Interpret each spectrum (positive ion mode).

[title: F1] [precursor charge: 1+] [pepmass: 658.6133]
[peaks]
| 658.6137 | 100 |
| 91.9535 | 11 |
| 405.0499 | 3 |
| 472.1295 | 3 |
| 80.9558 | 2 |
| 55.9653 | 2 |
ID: Reads as inorganic or metal-containing ion. Confidence 0.65. It comes off at 1027 s. CE 27.5.

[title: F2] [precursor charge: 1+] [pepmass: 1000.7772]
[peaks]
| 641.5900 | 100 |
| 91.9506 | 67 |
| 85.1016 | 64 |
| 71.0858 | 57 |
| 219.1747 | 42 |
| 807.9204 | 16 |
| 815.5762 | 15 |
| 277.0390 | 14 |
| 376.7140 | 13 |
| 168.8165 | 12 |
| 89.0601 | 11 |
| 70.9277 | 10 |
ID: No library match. Formula: undetermined. Fragments with one fitting formula: 89.0601 C4H9O2+, 85.1016 C6H13+, 71.0858 C5H11+. It comes off at 1024 s. CE 27.5.

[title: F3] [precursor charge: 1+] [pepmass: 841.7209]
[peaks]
| 184.0740 | 100 | C5H15NO4P+
| 91.9533 | 12 |
| 824.5321 | 4 |
| 86.0964 | 4 | C5H12N+
| 654.4445 | 4 |
| 101.8740 | 3 |
| 237.0457 | 3 |
| 100.0582 | 3 |
ID: Likely formula C49H97N2O6P ([M+H]+, ion C49H98N2O6P+). Confidence 0.71. It comes off at 1023 s. CE 27.5.

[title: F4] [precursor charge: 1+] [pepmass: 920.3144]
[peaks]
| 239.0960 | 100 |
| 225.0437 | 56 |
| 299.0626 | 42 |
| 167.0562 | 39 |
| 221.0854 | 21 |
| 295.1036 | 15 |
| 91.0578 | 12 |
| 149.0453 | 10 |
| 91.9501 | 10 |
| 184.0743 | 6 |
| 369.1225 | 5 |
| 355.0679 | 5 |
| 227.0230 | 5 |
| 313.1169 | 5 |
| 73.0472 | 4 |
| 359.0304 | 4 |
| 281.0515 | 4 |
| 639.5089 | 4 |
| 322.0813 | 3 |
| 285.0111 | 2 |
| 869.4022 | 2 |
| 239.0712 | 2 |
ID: Reads as siloxane background ion. Confidence 0.95. It comes off at 1023 s. CE 27.5.

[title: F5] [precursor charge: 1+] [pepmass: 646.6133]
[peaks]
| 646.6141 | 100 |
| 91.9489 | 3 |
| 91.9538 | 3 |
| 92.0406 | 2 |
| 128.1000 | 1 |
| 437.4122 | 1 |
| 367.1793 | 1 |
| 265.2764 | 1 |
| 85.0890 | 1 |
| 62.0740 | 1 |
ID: Ion formula C40H81NNaO3+; adduct and structure open. Another ion of the same compound would help confirm this. It comes off at 1028 s. CE 27.5.

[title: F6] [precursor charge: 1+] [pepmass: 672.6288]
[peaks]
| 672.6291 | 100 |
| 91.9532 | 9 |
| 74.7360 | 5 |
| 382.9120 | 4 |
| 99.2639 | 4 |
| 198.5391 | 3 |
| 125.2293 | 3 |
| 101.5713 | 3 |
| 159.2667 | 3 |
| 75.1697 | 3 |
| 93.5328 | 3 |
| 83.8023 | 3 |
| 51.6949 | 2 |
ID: Ion formula C42H83NNaO3+; adduct and structure open. Another ion of the same compound would help confirm this. It comes off at 1024 s. CE 27.5.

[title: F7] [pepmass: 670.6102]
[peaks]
| 670.6133 | 100 | C42H81NNaO3+ (precursor)
| 453.3952 | 35 |
| 91.9506 | 21 |
| 95.0859 | 14 | C7H11+
| 439.3791 | 13 |
| 425.3642 | 12 |
| 71.0858 | 11 | C5H11+
| 85.1016 | 10 | C6H13+
| 183.1752 | 10 | C12H23O+
| 109.1012 | 10 | C8H13+
| 57.0705 | 9 | C4H9+
| 81.0702 | 8 | C6H9+
| 481.4276 | 7 |
| 411.3476 | 7 |
| 467.4106 | 7 |
| 250.0073 | 5 |
| 69.0704 | 4 | C5H9+
| 219.7431 | 4 |
| 146.8232 | 4 |
| 394.2443 | 4 |
| 142.8389 | 4 |
| 99.0821 | 4 |
ID: Probably Cer 42:2;O2, C42H81NO3, as [M+Na]+. Another ion of the same compound would help confirm this. Confidence 0.75. It comes off at 1024 s. CE 27.5.

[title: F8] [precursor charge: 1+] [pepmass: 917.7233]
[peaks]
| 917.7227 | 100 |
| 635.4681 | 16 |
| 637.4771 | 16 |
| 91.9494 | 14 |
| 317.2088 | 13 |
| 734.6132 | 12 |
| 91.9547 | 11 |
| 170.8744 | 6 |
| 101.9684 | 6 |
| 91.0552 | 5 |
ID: Tentative composition C57H98NaO7+. A better scan would help confirm this. It comes off at 1029 s. CE 27.5.

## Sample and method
MS platform: Thermo Q Exactive Orbitrap
Run type: pooled QC
Sample: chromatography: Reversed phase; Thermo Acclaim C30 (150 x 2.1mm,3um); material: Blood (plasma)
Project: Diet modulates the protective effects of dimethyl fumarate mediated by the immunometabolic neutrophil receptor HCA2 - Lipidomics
